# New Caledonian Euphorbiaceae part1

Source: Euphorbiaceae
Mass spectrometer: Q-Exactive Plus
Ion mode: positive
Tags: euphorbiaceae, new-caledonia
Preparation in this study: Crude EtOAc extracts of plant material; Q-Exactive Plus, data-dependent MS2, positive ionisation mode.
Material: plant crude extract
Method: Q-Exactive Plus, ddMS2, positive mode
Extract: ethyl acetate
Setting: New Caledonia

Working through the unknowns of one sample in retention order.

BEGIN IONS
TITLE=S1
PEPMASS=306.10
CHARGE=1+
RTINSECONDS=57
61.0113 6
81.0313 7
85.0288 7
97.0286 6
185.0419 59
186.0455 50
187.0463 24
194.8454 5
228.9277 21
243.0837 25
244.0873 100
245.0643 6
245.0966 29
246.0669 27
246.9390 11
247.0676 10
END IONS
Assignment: Low-mass fragments fit 97.0286 C5H5O2+, 85.0288 C4H5O2+. No formula scored well. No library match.

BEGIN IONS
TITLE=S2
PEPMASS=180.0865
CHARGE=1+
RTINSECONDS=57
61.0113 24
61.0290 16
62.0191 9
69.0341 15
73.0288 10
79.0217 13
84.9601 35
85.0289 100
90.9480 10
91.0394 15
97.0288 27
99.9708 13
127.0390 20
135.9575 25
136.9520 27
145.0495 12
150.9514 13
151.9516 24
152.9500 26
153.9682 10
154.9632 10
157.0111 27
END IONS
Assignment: Low-mass fragments fit 91.0394 C3H7O3+, 73.0288 C3H5O2+, 61.0290 C2H5O2+. No formula scored well. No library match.

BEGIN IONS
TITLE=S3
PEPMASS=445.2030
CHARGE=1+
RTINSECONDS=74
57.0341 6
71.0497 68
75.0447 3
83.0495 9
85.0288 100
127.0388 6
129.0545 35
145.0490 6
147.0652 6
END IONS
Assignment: Low-mass fragments fit 85.0288 C4H5O2+, 83.0495 C5H7O+, 71.0497 C4H7O+, 57.0341 C3H5O+. No formula scored well. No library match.
